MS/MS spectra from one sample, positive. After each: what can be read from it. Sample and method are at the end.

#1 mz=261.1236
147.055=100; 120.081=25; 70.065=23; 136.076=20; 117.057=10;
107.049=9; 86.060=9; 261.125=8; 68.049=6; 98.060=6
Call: [M+H]+ of C14H16N2O3; a weak lead is cyclo(tyrosyl-prolyl), O=C1NC(Cc2ccc(O)cc2)C(=O)N2CCCC12 or something close to it. Confidence 0.63. Observed at 405 s.
Chance of each structure for C14H16N2O3 [M+H]+: 0.46 cyclo(tyrosyl-prolyl), O=C1NC(Cc2ccc(O)cc2)C(=O)N2CCCC12 | 0.05 cyclo(-L-Phe-D-6-Hyp), O=C1C(Cc2ccccc2)N=C(O)C2(O)CCCN12 | 0.03 cyclo(Phe-4-Hyp), O=C1C(Cc2ccccc2)N=C(O)C2CC(O)CN12 | 0.46 other
Assigned peaks: 68.049 C4H6N+ (loss of C10H11NO3) | 70.065 C4H8N+ (loss of C10H9NO3) | 86.060 C4H8NO+ (loss of C10H9NO2) | 98.060 C5H8NO+ (loss of C9H9NO2) | 107.049 C7H7O+ (loss of C7H10N2O2) | 120.081 C8H10N+ (loss of C6H7NO3) | 136.076 C8H10NO+ (loss of C6H7NO2) | 147.055 C8H7N2O+ (loss of C6H10O2) | 261.125 precursor

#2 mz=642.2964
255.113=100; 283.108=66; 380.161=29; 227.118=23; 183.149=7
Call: Candidate ion formulas, none certain: C40H40N3O5+ 0.09. Observed at 418 s.

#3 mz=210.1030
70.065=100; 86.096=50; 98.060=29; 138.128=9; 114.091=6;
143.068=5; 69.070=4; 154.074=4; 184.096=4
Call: Ion formula C13H12N3+; adduct and structure open. This scan alone may not settle the call. Observed at 427 s.

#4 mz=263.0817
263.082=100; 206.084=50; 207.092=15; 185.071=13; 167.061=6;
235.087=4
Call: [M+H]+ of C16H10N2O2; a weak lead is 5-(9H-pyrido[3,4-b]indol-1-yl)furan-2-carbaldehyde, O=Cc1ccc(-c2nccc3c2[nH]c2ccccc23)o1 or something close to it. Confidence 0.51. Observed at 407 s.
Chance of each structure for C16H10N2O2 [M+H]+: 0.36 5-(9H-pyrido[3,4-b]indol-1-yl)furan-2-carbaldehyde, O=Cc1ccc(-c2nccc3c2[nH]c2ccccc23)o1 | 0.64 other
Assigned peaks: 167.061 C11H7N2+ (loss of C5H4O2) | 206.084 C14H10N2+• | 207.092 C14H11N2+ (loss of C2O2) | 235.087 C15H11N2O+ (loss of CO) | 263.082 precursor

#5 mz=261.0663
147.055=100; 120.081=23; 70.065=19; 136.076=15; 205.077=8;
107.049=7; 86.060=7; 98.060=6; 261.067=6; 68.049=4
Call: Low-mass fragments fit 107.049 C7H7O+, 98.060 C5H8NO+, 86.060 C4H8NO+, 70.065 C4H8N+. Candidate ion formulas, none certain: C16H9N2O2+ 0.64. Observed at 414 s.

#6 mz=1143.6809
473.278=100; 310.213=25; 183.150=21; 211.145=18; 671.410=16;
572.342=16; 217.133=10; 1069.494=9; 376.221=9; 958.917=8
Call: C60H91N10O12+; most likely C30H45N5O6 as [2M+H]+. No structure assigned. Another ion of the same compound would help confirm this. Confidence 0.80. Observed at 422 s.
Assigned peaks: 183.150 C10H19N2O+ | 211.145 C11H19N2O2+ | 217.133 C13H17N2O+ | 310.213 C16H28N3O3+ | 376.221 C16H26N9O2+

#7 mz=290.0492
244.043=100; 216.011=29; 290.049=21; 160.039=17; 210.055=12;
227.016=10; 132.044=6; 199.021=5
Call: C14H12NO4S+; most likely C14H11NO4S as [M+H]+. No structure assigned. Confidence 0.86. Observed at 423 s.
Assigned peaks: 132.044 C8H6NO+ (loss of C6H6O3S) | 160.039 C9H6NO2+ (loss of C5H6O2S) | 199.021 C12H7OS+ (loss of C2H5NO3) | 210.055 C13H8NO2+ (loss of CH4O2S) | 216.011 C11H6NO2S+ (loss of C3H6O2) | 227.016 C13H7O2S+ (loss of CH5NO2) | 244.043 C13H10NO2S+ (loss of CH2O2) | 290.049 precursor

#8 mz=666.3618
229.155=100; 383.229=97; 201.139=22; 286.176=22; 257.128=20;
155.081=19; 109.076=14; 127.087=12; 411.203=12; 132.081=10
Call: C34H48N7O7+; most likely C34H47N7O7 as [M+H]+. No structure assigned. Confidence 0.73. Observed at 413 s.
Assigned peaks: 109.076 C6H9N2+ | 127.087 C6H11N2O+ | 132.081 C9H10N+ | 155.081 C7H11N2O2+ | 201.139 C13H17N2+ | 229.155 C11H21N2O3+ | 257.128 C15H17N2O2+ | 383.229 C18H31N4O5+ | 411.203 C22H27N4O4+

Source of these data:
Source: Escherichia coli
Instrument: Orbitrap ID-X
Study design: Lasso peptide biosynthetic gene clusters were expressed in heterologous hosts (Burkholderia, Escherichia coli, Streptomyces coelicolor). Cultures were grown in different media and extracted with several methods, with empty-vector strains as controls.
Method: Orbitrap ID-X LC-MS/MS
Medium: LB
Extract: methanol pellet extraction
Data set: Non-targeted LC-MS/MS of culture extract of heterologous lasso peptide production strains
